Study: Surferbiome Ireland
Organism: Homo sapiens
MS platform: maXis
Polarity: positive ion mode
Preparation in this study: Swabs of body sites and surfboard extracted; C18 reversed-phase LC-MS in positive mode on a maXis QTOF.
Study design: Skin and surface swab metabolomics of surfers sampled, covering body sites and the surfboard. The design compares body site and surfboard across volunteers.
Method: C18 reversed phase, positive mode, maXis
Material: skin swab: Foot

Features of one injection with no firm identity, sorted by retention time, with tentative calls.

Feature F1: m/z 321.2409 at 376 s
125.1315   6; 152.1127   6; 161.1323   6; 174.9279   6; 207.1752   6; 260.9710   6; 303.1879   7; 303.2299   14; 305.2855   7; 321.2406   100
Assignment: Tentative composition C18H34NaO3+.

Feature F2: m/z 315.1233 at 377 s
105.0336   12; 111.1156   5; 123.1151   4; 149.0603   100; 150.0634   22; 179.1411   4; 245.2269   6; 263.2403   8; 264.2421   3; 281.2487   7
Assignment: [M+H]+ of C18H18O5; a weak lead is Diethylene glycol dibenzoate, O=C(OCCOCCOC(=O)c1ccccc1)c1ccccc1 or something close to it. This scan alone may not settle the call. (p = 0.53).
Structure candidates for C18H18O5 [M+H]+, most likely first: Diethylene glycol dibenzoate, O=C(OCCOCCOC(=O)c1ccccc1)c1ccccc1, p=35% | none of these, p=65%

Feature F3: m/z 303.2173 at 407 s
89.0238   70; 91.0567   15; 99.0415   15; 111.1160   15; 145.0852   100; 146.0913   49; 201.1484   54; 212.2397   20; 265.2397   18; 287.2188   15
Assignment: Tentative composition C16H31O5+. Much of the strong signal is not assigned to this ion.

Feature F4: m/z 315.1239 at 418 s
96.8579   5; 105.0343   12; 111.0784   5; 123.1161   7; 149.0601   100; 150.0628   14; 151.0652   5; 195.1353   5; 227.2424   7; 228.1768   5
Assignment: Likely formula C18H18O5 ([M+H]+, ion C18H19O5+). (p = 0.88).
Structure candidates for C18H18O5 [M+H]+, most likely first: Diethylene glycol dibenzoate, O=C(OCCOCCOC(=O)c1ccccc1)c1ccccc1, p=34% | none of these, p=66%

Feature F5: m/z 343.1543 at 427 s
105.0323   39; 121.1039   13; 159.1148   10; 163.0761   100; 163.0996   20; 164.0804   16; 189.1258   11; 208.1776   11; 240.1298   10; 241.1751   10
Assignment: Likely Di(propylene glycol) dibenzoate, CC(COCC(C)OC(=O)c1ccccc1)OC(=O)c1ccccc1 or a close isomer (C20H22O5, [M+H]+).

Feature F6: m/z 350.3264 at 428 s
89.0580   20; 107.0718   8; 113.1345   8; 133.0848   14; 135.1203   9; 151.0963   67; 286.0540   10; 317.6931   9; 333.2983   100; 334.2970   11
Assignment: Tentative composition C19H44NO4+. This scan alone may not settle the call. (p = 0.74).
Structure candidates for C19H40O4 [M+NH4]+, most likely first: 2-[2-(2-tridecoxyethoxy)ethoxy]ethanol, CCCCCCCCCCCCCOCCOCCOCCO, p=28% | 2-[2-(2-tridecan-2-yloxyethoxy)ethoxy]ethanol, CCCCCCCCCCCC(C)OCCOCCOCCO, p=3% | none of these, p=69%

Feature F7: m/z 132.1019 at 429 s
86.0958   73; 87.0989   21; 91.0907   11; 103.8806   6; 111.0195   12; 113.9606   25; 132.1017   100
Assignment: Likely formula C6H13NO2 ([M+H]+, ion C6H14NO2+). This scan alone may not settle the call. (p = 0.89).
Structure candidates for C6H13NO2 [M+H]+, most likely first: Isoleucine, CCC(C)C(N)C(=O)O, p=26% | Leucine, CC(C)CC(N)C(=O)O, p=8% | N-hydroxy-N-pentylformamide, CCCCCN(O)C=O, p=3% | none of these, p=63%

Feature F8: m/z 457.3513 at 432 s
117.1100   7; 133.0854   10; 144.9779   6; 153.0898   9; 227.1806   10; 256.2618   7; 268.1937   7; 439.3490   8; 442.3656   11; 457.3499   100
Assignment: Tentative composition C24H50NaO6+. Another ion of the same compound would help confirm this.

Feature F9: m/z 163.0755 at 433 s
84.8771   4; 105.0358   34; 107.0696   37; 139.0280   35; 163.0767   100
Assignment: Composition C10H11O2+; not identified further. This scan alone may not settle the call.

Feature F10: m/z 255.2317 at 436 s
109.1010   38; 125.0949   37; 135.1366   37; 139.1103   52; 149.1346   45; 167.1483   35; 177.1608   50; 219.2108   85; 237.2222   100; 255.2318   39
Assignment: Composition C16H31O2+; not identified further. Much of the strong signal is not assigned to this ion.

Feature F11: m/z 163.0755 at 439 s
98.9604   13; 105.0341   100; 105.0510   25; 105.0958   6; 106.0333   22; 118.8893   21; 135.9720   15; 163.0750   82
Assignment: Likely formula C10H10O2 ([M+H]+, ion C10H11O2+). (p = 0.79).
Structure candidates for C10H10O2 [M+H]+, most likely first: 1-(7-methoxycyclohepta-1,3,4,6-tetraen-1-yl)ethanone, COC1=CC=C=CC=C1C(C)=O, p=16% | Benzoylacetone, CC(=O)CC(=O)c1ccccc1, p=15% | Allyl benzoate, C=CCOC(=O)c1ccccc1, p=13% | none of these, p=56%

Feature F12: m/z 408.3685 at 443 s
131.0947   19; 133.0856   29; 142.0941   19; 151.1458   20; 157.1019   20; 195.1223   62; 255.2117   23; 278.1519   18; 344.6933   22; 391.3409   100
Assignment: Tentative composition C22H50NO5+. Much of the strong signal is not assigned to this ion.

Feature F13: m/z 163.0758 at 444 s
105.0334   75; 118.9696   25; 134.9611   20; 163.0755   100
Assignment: Likely formula C10H10O2 ([M+H]+, ion C10H11O2+). (p = 0.83).
Structure candidates for C10H10O2 [M+H]+, most likely first: Benzoylacetone, CC(=O)CC(=O)c1ccccc1, p=25% | Allyl benzoate, C=CCOC(=O)c1ccccc1, p=15% | 1-(7-methoxycyclohepta-1,3,4,6-tetraen-1-yl)ethanone, COC1=CC=C=CC=C1C(C)=O, p=10% | none of these, p=50%

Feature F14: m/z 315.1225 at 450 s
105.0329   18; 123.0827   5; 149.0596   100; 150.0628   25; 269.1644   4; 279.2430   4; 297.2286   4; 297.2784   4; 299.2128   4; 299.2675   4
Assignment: [M+H]+ of C18H18O5; a weak lead is Diethylene glycol dibenzoate, O=C(OCCOCCOC(=O)c1ccccc1)c1ccccc1 or something close to it. This scan alone may not settle the call. (p = 0.55).
Structure candidates for C18H18O5 [M+H]+, most likely first: Diethylene glycol dibenzoate, O=C(OCCOCCOC(=O)c1ccccc1)c1ccccc1, p=39% | none of these, p=61%

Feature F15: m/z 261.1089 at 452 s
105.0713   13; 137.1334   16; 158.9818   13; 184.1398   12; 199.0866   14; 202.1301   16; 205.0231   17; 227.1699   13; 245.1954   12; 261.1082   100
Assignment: Tentative composition C13H18NaO4+. Another ion of the same compound would help confirm this.

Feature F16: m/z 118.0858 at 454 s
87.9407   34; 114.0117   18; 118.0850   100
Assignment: Tentative composition C5H12NO2+. This scan alone may not settle the call.

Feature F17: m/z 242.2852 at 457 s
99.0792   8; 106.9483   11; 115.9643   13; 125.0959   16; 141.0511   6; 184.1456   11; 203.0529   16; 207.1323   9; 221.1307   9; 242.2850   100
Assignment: Tentative composition C16H36N+.

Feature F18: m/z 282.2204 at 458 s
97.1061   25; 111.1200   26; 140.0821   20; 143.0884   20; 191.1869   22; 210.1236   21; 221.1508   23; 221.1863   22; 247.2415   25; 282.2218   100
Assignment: Tentative composition C20H28N+. This scan alone may not settle the call. Much of the strong signal is not assigned to this ion.

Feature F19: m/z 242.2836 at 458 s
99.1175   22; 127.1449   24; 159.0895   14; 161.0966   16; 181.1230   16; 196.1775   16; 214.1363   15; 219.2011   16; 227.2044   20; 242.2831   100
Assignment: Tentative composition C16H36N+. This scan alone may not settle the call.

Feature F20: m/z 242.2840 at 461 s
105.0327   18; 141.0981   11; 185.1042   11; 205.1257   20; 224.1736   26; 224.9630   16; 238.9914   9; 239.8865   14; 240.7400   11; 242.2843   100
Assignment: Tentative composition C16H36N+.

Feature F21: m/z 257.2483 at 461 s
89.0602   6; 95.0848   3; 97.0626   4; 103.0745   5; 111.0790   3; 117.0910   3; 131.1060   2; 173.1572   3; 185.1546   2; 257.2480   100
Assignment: Composition C16H33O2+; not identified further.

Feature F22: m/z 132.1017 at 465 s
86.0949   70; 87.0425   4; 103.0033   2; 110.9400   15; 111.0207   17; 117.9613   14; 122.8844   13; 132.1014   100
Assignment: Composition C6H14NO2+; not identified further. This scan alone may not settle the call.

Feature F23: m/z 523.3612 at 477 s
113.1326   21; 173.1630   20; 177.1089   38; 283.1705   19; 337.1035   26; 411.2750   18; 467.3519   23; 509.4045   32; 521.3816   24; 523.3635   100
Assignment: Tentative composition C28H52NaO7+. Another ion of the same compound would help confirm this. Much of the strong signal is not assigned to this ion.

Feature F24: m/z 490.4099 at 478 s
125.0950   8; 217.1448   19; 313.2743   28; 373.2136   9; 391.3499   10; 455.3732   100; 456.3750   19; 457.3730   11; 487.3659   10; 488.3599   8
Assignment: Tentative composition C27H56NO6+. Another ion of the same compound would help confirm this. (p = 0.80)

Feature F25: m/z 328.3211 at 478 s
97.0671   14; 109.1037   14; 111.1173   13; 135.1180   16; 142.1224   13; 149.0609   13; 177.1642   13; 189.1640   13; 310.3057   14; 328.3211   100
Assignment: Tentative composition C20H42NO2+.

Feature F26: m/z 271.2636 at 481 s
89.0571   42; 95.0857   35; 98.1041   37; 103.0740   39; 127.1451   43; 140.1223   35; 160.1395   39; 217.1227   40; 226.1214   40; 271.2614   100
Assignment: Tentative composition C17H35O2+. Much of the strong signal is not assigned to this ion.

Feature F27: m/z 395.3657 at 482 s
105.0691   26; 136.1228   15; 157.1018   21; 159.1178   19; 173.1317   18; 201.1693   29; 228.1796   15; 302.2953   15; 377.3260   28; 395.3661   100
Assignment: Tentative composition C29H47+. Possibly formed in the source. Much of the strong signal is not assigned to this ion.

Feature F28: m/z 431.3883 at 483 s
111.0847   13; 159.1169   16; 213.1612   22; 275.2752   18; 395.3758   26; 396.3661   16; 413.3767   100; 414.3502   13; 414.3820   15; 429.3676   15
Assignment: Tentative composition C29H51O2+.

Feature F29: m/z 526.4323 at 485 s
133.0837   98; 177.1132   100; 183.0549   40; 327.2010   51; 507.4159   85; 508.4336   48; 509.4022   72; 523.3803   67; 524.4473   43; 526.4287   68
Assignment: Tentative composition C27H60NO8+. The call may need more than this one scan.

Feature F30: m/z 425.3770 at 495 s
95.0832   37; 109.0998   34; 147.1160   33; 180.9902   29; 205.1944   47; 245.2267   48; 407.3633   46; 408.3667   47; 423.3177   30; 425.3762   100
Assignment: Composition C30H49O+; not identified further.
